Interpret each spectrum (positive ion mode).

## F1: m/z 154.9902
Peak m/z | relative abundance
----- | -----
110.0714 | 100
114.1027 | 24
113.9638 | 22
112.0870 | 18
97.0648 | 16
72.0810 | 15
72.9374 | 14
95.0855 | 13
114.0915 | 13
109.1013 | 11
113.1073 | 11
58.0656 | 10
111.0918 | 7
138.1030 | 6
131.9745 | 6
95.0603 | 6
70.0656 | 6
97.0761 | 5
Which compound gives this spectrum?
No confident match or formula. Retention 6.8 min.

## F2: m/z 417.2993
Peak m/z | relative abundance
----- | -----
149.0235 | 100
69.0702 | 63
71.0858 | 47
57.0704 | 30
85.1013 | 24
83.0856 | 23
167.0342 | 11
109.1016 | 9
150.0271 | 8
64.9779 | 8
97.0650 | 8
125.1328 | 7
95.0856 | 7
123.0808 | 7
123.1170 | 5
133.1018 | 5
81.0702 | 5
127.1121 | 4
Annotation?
Ion formula probably C26H41O4+. Retention 6.7 min.
Peak assignments: 167.0342: C8H7O4+ | 149.0235: C8H5O3+ | 133.1018: C10H13+ | 127.1121: C8H15O+ | 125.1328: C9H17+ | 123.1170: C9H15+ | 123.0808: C8H11O+ | 109.1016: C8H13+ | 97.0650: C6H9O+ | 95.0856: C7H11+ | 85.1013: C6H13+ | 83.0856: C6H11+ | 81.0702: C6H9+ | 71.0858: C5H11+ | 69.0702: C5H9+ | 57.0704: C4H9+

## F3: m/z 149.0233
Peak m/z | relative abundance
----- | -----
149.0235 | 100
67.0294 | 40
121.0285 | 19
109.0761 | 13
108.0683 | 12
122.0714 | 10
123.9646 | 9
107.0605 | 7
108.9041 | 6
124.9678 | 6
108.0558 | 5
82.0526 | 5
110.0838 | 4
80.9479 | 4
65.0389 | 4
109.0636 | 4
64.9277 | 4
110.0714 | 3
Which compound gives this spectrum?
The ion is C8H5O3+. A better scan would help confirm this. Retention 6.8 min.

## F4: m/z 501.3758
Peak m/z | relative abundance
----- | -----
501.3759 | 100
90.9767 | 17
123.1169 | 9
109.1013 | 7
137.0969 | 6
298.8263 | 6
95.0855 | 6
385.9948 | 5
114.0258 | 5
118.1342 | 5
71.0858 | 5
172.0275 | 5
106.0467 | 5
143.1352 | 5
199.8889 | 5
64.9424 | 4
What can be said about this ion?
Ion formula probably C26H54NaO7+. Another ion of the same compound would help confirm this. Retention 6.6 min.

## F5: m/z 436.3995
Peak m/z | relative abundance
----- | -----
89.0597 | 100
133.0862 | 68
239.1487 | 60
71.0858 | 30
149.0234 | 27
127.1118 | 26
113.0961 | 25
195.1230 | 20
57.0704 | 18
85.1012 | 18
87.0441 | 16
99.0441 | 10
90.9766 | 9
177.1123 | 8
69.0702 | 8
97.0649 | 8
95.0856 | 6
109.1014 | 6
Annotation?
Likely formula C24H50O5 ([M+NH4]+, ion C24H54NO5+). Retention 6.7 min.
Peak assignments: 195.1230: C8H19O5+ | 127.1118: C8H15O+ | 113.0961: C7H13O+ | 109.1014: C8H13+ | 99.0441: C5H7O2+ | 97.0649: C6H9O+ | 95.0856: C7H11+ | 87.0441: C4H7O2+ | 85.1012: C6H13+ | 71.0858: C5H11+ | 69.0702: C5H9+ | 57.0704: C4H9+
Chance of each structure for C24H50O5 [M+NH4]+: 2-[2-[2-(2-hexadecoxyethoxy)ethoxy]ethoxy]ethanol, CCCCCCCCCCCCCCCCOCCOCCOCCOCCO (0.38) | other (0.62)

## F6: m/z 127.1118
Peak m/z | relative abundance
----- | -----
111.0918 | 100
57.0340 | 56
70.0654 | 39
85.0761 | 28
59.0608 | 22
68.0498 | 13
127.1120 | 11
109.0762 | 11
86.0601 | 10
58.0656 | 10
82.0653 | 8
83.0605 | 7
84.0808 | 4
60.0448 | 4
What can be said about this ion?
Low-mass fragments fit 111.0918 C6H11N2+, 85.0761 C4H9N2+, 83.0605 C4H7N2+, 82.0653 C5H8N+, 70.0654 C4H8N+, 68.0498 C4H6N+, 59.0608 C2H7N2+, 58.0656 C3H8N+, 57.0340 C3H5O+. Possible markers: 70.0654 (proline immonium). Retention 6.7 min.

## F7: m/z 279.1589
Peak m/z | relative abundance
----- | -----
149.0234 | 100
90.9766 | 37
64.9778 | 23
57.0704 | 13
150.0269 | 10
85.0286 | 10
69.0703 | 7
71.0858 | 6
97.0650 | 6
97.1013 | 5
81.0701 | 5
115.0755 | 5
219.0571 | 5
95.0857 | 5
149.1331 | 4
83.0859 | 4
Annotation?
Likely formula C16H22O4 ([M+H]+, ion C16H23O4+). Likely class: Benzene and substituted derivatives. Retention 6.7 min.
Peak assignments: 149.1331: C11H17+ (C5H6O4 lost) | 149.0234: C8H5O3+ (C8H18O lost) | 115.0755: C6H11O2+ (C10H12O2 lost) | 97.1013: C7H13+ (C9H10O4 lost) | 97.0650: C6H9O+ (C10H14O3 lost) | 95.0857: C7H11+ (C9H12O4 lost) | 85.0286: C4H5O2+ (C12H18O2 lost) | 83.0859: C6H11+ (C10H12O4 lost) | 81.0701: C6H9+ (C10H14O4 lost) | 71.0858: C5H11+ | 69.0703: C5H9+ | 57.0704: C4H9+
Chance of each structure for C16H22O4 [M+H]+: Dibutyl phthalate, CCCCOC(=O)c1ccccc1C(=O)OCCCC (0.30) | MEHP, CCCCC(CC)COC(=O)c1ccccc1C(=O)O (0.07) | Diisobutyl phthalate, CC(C)COC(=O)c1ccccc1C(=O)OCC(C)C (0.05) | Octyl hydrogen phthalate, CCCCCCCCOC(=O)c1ccccc1C(=O)O (0.03) | other (0.55)

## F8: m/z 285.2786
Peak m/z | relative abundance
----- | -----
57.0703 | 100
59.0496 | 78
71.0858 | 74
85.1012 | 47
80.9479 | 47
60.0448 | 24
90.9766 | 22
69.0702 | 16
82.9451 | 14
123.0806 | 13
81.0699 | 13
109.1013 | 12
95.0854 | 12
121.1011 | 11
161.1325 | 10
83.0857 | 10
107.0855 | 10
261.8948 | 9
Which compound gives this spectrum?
Likely formula C18H36O2 ([M+H]+, ion C18H37O2+). Retention 6.8 min.
Peak assignments: 121.1011: C9H13+ (C9H24O2 lost) | 109.1013: C8H13+ (C10H24O2 lost) | 107.0855: C8H11+ (C10H26O2 lost) | 95.0854: C7H11+ (C11H26O2 lost) | 85.1012: C6H13+ | 83.0857: C6H11+ | 81.0699: C6H9+ | 71.0858: C5H11+ | 69.0702: C5H9+ | 59.0496: C3H7O+ | 57.0703: C4H9+

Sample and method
MS platform: Q Exactive
Run type: blank
Study: Schizophrenia and aging study
Accession: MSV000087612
